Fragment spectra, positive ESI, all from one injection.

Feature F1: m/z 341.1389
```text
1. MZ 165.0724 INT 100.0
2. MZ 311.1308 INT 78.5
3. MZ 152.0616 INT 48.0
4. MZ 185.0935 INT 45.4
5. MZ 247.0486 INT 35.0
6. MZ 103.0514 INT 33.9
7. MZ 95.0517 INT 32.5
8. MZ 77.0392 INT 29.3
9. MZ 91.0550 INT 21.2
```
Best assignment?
Mass differences fit CH2O to 311.1308. By mass alone: 91.0550 C7H7+, 77.0392 C6H5+. RT 165 s.

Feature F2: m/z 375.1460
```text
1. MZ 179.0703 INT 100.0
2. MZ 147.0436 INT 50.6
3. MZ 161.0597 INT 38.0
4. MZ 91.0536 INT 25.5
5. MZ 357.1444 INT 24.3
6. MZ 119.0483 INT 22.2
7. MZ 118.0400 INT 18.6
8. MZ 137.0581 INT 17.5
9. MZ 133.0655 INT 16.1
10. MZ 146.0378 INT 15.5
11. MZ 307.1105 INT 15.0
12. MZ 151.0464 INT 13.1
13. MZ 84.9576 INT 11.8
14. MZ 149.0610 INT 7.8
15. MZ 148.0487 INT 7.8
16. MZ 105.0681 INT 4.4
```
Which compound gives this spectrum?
C20H23O7+; most likely C20H22O7 as [M+H]+. No structure assigned. RT 177 s.
Possible structures for C20H22O7 [M+H]+ (probability): Erythro-Guaiacylglycerol-beta-coniferyl aldehyde ether, COc1cc(C(O)C(CO)Oc2ccc(C=CC=O)cc2OC)ccc1O, p=21%; COc1cc(C(O)C(O)COc2ccc(C=CC=O)cc2OC)ccc1O, p=12%; not listed, p=67%
Annotated peaks: m/z 179.0703 C10H11O3+; m/z 161.0597 C10H9O2+; m/z 149.0610 C9H9O2+; m/z 147.0436 C9H7O2+; m/z 133.0655 C9H9O+; m/z 119.0483 C8H7O+; m/z 91.0536 C7H7+

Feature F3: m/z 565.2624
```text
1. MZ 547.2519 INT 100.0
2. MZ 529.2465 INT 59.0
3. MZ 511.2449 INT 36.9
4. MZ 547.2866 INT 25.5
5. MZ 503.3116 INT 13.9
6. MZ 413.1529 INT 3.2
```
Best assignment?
Mass differences fit H2O to 547.2519. RT 177 s.

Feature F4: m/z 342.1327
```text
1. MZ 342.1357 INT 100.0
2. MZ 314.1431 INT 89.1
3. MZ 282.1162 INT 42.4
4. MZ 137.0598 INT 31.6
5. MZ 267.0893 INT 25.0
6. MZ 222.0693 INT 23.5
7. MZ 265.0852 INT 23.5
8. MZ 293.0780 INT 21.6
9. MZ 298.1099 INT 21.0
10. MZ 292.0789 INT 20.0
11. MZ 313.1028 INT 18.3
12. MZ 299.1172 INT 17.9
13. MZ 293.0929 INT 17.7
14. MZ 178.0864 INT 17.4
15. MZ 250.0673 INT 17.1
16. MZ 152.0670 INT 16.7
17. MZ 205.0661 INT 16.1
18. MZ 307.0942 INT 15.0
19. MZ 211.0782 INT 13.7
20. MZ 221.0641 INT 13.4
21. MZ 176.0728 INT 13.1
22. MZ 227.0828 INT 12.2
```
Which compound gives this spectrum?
Mass differences fit H2O + NH3 to 307.0942. RT 180 s.

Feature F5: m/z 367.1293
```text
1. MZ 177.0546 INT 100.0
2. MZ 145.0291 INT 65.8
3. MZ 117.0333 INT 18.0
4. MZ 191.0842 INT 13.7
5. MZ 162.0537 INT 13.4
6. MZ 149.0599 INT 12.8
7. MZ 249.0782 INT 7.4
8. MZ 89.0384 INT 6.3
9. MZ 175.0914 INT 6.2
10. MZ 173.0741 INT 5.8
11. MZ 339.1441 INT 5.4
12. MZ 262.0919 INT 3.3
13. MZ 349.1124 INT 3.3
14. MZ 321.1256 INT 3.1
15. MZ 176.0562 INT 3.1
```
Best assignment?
Best ion formula, uncertain: C20H19N2O5+. RT 186 s.
Possible structures for C20H18N2O5 [M+H]+ (probability): COc1cc(C=CC(=O)NCC(=O)c2c[nH]c3ccc(O)cc23)ccc1O, p=12%; COc1cc(C=CC(=O)OC(C)c2nc3ccccc3c(=O)[nH]2)ccc1O, p=4%; not listed, p=84%
Annotated peaks: m/z 249.0782 C13H13O5+; m/z 177.0546 C10H9O3+; m/z 149.0599 C9H9O2+; m/z 145.0291 C9H5O2+; m/z 117.0333 C8H5O+; m/z 89.0384 C7H5+

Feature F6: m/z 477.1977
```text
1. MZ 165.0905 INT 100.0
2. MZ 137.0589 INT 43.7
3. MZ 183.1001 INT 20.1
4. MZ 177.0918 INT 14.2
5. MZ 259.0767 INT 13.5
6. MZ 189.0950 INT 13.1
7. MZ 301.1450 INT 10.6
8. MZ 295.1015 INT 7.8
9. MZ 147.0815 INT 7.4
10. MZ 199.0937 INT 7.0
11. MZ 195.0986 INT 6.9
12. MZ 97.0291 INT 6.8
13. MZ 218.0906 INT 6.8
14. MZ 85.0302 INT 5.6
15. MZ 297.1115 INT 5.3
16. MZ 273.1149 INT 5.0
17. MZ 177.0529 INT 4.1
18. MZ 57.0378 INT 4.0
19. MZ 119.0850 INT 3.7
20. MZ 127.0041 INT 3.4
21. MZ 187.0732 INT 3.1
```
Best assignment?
C21H33O12+; most likely C21H32O12 as [M+H]+. No structure assigned. RT 191 s.
Annotated peaks: m/z 301.1450 C18H21O4+; m/z 297.1115 C18H17O4+; m/z 295.1015 C11H19O9+; m/z 259.0767 C18H11O2+; m/z 177.0918 C11H13O2+; m/z 165.0905 C10H13O2+; m/z 147.0815 C10H11O+; m/z 137.0589 C8H9O2+; m/z 97.0291 C5H5O2+; m/z 85.0302 C4H5O2+

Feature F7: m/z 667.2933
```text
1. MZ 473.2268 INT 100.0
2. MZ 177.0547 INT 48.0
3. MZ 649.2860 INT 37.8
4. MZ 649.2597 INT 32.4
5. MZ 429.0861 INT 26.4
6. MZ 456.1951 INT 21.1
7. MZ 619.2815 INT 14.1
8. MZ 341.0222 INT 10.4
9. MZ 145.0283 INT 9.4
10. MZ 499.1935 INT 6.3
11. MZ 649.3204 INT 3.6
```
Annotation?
Mass differences fit H2O to 649.2860. Candidate ion formulas, none certain: C28H47N2O16+ (score 0.20, explains 97%). RT 192 s.

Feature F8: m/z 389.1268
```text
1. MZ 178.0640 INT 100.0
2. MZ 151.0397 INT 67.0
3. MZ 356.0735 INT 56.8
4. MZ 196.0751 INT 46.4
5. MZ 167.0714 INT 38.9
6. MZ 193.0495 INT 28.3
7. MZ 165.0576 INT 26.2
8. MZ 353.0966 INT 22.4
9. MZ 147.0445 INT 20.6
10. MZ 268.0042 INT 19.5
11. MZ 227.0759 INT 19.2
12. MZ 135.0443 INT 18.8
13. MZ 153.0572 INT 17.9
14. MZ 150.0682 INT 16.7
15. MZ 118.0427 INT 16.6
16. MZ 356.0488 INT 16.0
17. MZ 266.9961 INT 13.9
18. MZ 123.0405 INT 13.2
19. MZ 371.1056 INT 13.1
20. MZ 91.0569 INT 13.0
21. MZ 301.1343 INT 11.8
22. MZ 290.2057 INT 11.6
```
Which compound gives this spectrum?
Mass differences fit C6H10O5 to 227.0759. Candidate ion formulas, none certain: C18H21N4O4S+ (score 0.26, explains 73%). RT 194 s.

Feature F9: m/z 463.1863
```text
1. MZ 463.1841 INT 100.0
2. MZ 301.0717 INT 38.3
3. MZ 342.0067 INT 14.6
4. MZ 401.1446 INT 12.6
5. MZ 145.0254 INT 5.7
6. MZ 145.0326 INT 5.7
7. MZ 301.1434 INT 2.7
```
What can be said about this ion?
[M+Na]+ of C24H28N2O6, probably Diferuloyl putrescine, COc1cc(C=CC(=O)NCCCCNC(=O)C=Cc2ccc(O)c(OC)c2)ccc1O. Class: Cinnamic acids and derivatives. Another ion of the same compound would help confirm this. RT 197 s.
Annotated peaks: m/z 463.1841 C24H28N2NaO6+ (precursor); m/z 401.1446 C22H22N2NaO4+

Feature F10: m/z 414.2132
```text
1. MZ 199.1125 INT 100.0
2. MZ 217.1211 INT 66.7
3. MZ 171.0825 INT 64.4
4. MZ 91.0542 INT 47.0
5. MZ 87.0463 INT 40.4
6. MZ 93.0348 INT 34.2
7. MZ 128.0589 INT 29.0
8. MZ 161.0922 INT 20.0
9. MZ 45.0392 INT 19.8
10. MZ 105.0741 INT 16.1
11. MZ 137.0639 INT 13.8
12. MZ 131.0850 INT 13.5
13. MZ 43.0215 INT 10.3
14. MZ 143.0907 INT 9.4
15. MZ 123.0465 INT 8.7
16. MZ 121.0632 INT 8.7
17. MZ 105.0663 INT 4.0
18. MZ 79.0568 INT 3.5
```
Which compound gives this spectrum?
Best ion formula, uncertain: C20H32NO8+. RT 197 s.
Possible structures for C20H28O8 [M+NH4]+ (probability): Pteroside C, Cc1cc2c(c(C)c1CCOC1OC(CO)C(O)C(O)C1O)C(=O)C(C)C2O, p=34%; Cc1cc2c(c(C)c1CCO)C(=O)C(C)C2OC1OC(CO)C(O)C(O)C1O, p=6%; Pteroside P, Cc1c(CCOC2OC(CO)C(O)C(O)C2O)c(CO)cc2c1C(=O)C(C)C2, p=4%; not listed, p=56%
Annotated peaks: m/z 217.1211 C14H17O2+; m/z 199.1125 C14H15O+; m/z 171.0825 C12H11O+; m/z 131.0850 C10H11+; m/z 93.0348 C6H5O+; m/z 91.0542 C7H7+

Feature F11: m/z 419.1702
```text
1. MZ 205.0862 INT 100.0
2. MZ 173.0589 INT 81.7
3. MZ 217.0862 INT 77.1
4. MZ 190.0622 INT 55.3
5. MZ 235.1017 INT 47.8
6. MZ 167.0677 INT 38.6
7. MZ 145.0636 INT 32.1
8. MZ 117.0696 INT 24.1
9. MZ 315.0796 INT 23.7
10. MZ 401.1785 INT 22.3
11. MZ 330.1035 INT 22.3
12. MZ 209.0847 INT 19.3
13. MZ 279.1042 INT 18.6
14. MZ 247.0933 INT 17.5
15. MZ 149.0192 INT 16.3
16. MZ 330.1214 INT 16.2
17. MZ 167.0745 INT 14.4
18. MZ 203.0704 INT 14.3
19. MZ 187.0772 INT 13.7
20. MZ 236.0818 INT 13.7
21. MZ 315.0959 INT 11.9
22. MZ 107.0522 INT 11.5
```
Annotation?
Tentatively syringaresinol, COc1cc(C2OCC3C(c4cc(OC)c(O)c(OC)c4)OCC23)cc(OC)c1O (C22H26O8, [M+H]+). A better scan would help confirm this. RT 208 s.
Possible structures for C22H26O8 [M+H]+ (probability): syringaresinol, COc1cc(C2OCC3C(c4cc(OC)c(O)c(OC)c4)OCC23)cc(OC)c1O, p=54%; not listed, p=46%
Annotated peaks: m/z 217.0862 C13H13O3+; m/z 205.0862 C12H13O3+; m/z 203.0704 C12H11O3+; m/z 187.0772 C12H11O2+; m/z 173.0589 C11H9O2+; m/z 117.0696 C9H9+

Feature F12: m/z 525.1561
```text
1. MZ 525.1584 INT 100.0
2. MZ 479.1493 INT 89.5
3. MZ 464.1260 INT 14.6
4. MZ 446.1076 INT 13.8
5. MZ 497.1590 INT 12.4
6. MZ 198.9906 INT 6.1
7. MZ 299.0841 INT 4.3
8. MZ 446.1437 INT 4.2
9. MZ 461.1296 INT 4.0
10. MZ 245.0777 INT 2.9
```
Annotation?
Mass differences fit CO to 497.1590, CH2O2 to 479.1493. Candidate ion formulas, none certain: C19H29N2O15+ (score 0.29, explains 95%); C23H29N2O10S+ (score 0.12, explains 100%). RT 210 s.

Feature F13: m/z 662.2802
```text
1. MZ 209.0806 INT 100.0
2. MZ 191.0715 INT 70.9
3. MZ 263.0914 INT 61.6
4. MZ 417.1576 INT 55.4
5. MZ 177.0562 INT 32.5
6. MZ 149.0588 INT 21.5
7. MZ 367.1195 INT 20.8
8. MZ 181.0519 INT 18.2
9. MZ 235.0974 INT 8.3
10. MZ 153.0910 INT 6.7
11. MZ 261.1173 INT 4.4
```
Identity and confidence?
Candidate ion formulas, none certain: C33H44NO13+ (score 0.14, explains 100%). RT 213 s.

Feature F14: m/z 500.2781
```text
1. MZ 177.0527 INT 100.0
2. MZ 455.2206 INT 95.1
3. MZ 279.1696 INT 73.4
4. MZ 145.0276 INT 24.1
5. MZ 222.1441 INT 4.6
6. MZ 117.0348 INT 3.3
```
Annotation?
Best ion formula, uncertain: C27H38N3O6+. RT 216 s.
Annotated peaks: m/z 455.2206 C25H31N2O6+; m/z 279.1696 C15H23N2O3+; m/z 222.1441 C8H20N3O4+; m/z 177.0527 C5H9N2O5+

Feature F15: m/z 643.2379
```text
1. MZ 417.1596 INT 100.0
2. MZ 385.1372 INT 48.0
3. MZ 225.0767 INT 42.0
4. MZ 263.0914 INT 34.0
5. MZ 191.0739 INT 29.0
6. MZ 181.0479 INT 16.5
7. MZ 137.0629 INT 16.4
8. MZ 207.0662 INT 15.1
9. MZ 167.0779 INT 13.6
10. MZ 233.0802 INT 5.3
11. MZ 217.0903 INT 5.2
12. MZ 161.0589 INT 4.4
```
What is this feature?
Best ion formula, uncertain: C33H39O13+. RT 226 s.
Annotated peaks: m/z 385.1372 C14H25O12+; m/z 263.0914 C14H15O5+; m/z 233.0802 C13H13O4+; m/z 225.0767 C11H13O5+; m/z 207.0662 C11H11O4+; m/z 161.0589 C10H9O2+

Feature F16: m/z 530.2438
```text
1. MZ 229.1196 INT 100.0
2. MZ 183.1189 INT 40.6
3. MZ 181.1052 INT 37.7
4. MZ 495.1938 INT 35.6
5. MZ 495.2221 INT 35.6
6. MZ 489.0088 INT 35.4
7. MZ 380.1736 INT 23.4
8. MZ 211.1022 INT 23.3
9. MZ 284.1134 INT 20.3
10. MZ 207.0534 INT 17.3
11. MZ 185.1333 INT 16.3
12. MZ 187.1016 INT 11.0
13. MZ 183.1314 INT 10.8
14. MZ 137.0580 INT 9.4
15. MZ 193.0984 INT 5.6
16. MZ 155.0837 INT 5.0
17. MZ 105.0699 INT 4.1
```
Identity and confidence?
Best ion formula, uncertain: C28H36NO9+. A better scan would help confirm this. Some main peaks are unassigned, so the spectrum may be mixed. RT 240 s.

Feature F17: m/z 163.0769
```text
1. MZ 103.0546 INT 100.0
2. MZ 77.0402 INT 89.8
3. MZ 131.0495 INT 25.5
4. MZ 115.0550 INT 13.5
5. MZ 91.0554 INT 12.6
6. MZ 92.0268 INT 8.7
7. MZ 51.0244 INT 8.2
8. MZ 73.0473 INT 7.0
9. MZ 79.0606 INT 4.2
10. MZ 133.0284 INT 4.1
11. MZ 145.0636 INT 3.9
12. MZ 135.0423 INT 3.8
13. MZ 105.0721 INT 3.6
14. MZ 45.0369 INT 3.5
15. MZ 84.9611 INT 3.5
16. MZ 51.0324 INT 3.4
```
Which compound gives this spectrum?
Tentatively Methylcinnamate, COC(=O)C=Cc1ccccc1 (C10H10O2, [M+H]+). RT 245 s.
Possible structures for C10H10O2 [M+H]+ (probability): Methylcinnamate, COC(=O)C=Cc1ccccc1, p=61%; not listed, p=39%
Annotated peaks: m/z 133.0284 C8H5O2+; m/z 131.0495 C9H7O+; m/z 115.0550 C9H7+; m/z 103.0546 C8H7+; m/z 91.0554 C7H7+; m/z 77.0402 C6H5+; m/z 51.0244 C4H3+

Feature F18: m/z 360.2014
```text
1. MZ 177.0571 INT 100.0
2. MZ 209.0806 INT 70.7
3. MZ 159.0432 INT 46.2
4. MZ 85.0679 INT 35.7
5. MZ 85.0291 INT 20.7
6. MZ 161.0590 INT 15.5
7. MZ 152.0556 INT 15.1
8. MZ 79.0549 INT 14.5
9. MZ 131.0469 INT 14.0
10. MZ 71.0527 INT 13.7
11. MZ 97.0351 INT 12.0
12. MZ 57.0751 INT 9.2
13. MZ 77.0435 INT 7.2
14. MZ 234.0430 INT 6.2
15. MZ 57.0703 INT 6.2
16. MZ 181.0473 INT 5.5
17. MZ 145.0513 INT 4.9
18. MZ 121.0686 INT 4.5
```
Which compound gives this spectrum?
By mass alone: 85.0291 C4H5O2+, 79.0549 C6H7+, 57.0703 C4H9+. RT 245 s.

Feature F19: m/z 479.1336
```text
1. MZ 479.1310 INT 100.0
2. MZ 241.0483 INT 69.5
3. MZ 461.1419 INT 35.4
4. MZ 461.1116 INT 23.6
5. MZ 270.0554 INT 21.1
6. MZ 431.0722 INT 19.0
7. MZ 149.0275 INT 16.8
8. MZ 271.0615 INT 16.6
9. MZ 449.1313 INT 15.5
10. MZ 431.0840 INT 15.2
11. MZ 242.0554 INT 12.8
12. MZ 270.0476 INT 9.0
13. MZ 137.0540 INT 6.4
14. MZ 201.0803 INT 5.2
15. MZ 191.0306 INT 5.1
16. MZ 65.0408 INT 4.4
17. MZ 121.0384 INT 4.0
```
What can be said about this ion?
The ion is C26H23O9+. A better scan would help confirm this. RT 250 s.

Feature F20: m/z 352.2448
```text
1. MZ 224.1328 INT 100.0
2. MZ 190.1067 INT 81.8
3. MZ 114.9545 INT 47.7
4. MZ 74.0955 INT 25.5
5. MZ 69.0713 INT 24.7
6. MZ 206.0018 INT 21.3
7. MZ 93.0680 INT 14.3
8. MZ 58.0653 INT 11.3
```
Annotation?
The ion is C18H35NNaO4+. Another ion of the same compound would help confirm this. RT 258 s.

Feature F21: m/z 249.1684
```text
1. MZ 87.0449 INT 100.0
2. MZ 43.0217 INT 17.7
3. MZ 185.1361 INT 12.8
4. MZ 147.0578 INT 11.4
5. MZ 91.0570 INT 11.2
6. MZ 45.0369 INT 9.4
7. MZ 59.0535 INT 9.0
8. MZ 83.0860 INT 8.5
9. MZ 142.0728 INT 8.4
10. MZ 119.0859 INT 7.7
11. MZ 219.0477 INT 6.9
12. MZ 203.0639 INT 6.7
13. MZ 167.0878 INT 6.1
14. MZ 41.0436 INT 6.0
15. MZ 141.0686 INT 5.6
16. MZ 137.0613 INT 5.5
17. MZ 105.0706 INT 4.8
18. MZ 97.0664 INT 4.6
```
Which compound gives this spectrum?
By mass alone: 119.0859 C9H11+, 87.0449 C4H7O2+, 83.0860 C6H11+. RT 265 s.

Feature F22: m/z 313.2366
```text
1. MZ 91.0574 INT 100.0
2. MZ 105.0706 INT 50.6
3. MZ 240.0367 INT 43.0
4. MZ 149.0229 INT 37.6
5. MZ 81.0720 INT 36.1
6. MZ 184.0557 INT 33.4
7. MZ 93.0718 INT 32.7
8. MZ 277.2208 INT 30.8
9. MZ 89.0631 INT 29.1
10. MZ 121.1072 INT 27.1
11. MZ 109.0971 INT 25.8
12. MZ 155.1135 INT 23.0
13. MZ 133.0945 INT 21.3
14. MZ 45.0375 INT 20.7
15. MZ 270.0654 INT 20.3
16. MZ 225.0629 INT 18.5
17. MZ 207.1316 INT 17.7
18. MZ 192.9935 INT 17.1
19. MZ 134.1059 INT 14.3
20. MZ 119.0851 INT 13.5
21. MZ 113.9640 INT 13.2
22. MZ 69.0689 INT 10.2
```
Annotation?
By mass alone: 105.0706 C8H9+, 69.0689 C5H9+. RT 266 s.

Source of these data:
Source given for the study: unidentified soil organisms
Mass spectrometer: TripleTOF 5600
Material: soil
Method: positive mode, TripleTOF 5600
Data set: Nitrogen deposition soil samples
